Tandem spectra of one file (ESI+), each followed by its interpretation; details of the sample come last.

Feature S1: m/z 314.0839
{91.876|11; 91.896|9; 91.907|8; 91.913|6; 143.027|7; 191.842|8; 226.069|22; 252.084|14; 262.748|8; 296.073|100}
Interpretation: Tentative composition C11H17NNaO8+. Eluted at 61 s.
Annotated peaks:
296.073 = C11H15NNaO7+ (loss of H2O)
252.084 = C10H15NNaO5+ (loss of CH2O3)
226.069 = C8H13NNaO5+ (loss of C3H4O3)

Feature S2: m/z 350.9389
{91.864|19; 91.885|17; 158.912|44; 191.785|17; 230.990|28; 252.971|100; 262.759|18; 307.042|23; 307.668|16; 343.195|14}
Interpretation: Likely inorganic or metal-containing ion. Eluted at 65 s.

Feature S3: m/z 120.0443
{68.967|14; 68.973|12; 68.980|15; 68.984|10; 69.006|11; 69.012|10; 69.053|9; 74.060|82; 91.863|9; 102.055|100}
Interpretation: Tentative composition C7H6NO+. Much of the strong signal is not assigned to this ion. Eluted at 79 s.

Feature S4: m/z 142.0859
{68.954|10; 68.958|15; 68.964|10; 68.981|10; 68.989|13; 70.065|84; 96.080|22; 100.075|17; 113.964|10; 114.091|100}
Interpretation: The ion is C7H12NO2+. A better scan would help confirm this. Eluted at 80 s.
Annotated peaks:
114.091 = C6H12NO+ (loss of CO)
100.075 = C5H10NO+ (loss of C2H2O)
96.080 = C6H10N+ (loss of CH2O2)
70.065 = C4H8N+ (loss of C3H4O2)

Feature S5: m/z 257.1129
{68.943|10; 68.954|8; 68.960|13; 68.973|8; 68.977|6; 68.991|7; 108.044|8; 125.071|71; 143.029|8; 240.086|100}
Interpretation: [M+H]+ of C11H16N2O5, probably 1-(beta-Ribofuranosyl)-1,4-dihydronicotinamide, NC(=O)C1=CN(C2OC(CO)C(O)C2O)C=CC1. Eluted at 89 s.
Annotated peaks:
240.086 = C11H14NO5+ (loss of NH3)
125.071 = C6H9N2O+ (*N1C=CCC(C(N)=O)=C1)
108.044 = C6H6NO+ (loss of C5H11NO4)
Possible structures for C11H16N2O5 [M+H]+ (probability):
1-(beta-Ribofuranosyl)-1,4-dihydronicotinamide, NC(=O)C1=CN(C2OC(CO)C(O)C2O)C=CC1 (71%)
C=C1NC(=O)C(C)=CN1C1OC(CO)C(O)C1O (4%)
none of these (25%)

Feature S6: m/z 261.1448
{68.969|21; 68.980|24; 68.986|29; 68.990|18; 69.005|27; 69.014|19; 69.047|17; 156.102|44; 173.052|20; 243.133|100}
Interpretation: Tentative composition C11H21N2O5+. A better scan would help confirm this. Much of the strong signal is not assigned to this ion. Eluted at 135 s.

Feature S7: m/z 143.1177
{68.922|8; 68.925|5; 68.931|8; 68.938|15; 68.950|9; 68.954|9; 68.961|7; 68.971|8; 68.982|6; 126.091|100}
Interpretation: C7H15N2O+; most likely C7H14N2O as [M+H]+. No structure assigned. Eluted at 198 s.
Annotated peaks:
126.091 = C7H12NO+ (loss of NH3)

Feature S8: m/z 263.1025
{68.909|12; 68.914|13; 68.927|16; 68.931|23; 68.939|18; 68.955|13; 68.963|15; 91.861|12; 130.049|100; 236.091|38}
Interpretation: Tentative composition C13H15N2O4+. Much of the strong signal is not assigned to this ion. Eluted at 215 s.

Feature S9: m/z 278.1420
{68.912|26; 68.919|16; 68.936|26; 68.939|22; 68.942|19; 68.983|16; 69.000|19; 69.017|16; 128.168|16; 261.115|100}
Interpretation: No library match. Formula: undetermined. Neutral losses: NH3 to 261.115. Eluted at 314 s.

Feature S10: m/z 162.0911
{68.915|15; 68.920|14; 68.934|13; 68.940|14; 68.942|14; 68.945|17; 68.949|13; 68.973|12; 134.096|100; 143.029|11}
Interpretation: Tentative composition C10H12NO+. Much of the strong signal is not assigned to this ion. Eluted at 369 s.

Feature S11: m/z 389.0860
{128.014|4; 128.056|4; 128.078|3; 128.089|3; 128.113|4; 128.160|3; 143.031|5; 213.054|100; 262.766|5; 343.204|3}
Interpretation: Tentative composition C19H17O9+. Eluted at 397 s.
Annotated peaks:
213.054 = C13H9O3+ (loss of C6H8O6)

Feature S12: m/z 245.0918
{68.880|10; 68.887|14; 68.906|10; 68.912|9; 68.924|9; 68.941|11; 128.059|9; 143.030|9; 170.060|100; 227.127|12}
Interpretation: C13H13N2O3+; most likely C13H12N2O3 as [M+H]+. No structure assigned. Eluted at 426 s.
Annotated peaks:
170.060 = C11H8NO+ (loss of C2H5NO2)
Possible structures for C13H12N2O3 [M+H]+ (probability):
Indolyl-3-acryloylglycine, O=C(O)CNC(=O)C=Cc1c[nH]c2ccccc12 (29%)
none of these (71%)

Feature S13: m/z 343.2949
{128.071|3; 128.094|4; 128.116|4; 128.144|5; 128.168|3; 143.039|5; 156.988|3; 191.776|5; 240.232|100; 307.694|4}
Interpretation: Tentative composition C19H39N2O3+. Class: Carboxylic acids and derivatives. Eluted at 549 s.
Annotated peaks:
240.232 = C15H30NO+ (loss of C4H9NO2)

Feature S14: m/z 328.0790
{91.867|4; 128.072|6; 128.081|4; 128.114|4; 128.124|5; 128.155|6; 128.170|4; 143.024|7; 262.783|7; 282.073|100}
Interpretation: [M+H]+ of C15H12F3NO4, probably Fluazifop, CC(Oc1ccc(Oc2ccc(C(F)(F)F)cn2)cc1)C(=O)O. Eluted at 579 s.
Annotated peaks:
282.073 = C14H11F3NO2+ (loss of CH2O2)
Possible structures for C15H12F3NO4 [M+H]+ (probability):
Fluazifop, CC(Oc1ccc(Oc2ccc(C(F)(F)F)cn2)cc1)C(=O)O (88%)
none of these (12%)

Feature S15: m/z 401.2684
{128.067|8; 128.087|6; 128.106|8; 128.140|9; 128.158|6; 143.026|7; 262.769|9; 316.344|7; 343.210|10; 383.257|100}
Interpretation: Tentative composition C25H37O4+. Eluted at 654 s.
Annotated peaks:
383.257 = C25H35O3+ (loss of H2O)

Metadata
Source: Homo sapiens
MS platform: LTQ Orbitrap
Method: positive ionization, DDA, LTQ Orbitrap
Material: urine
Time: 240 min
Treatment: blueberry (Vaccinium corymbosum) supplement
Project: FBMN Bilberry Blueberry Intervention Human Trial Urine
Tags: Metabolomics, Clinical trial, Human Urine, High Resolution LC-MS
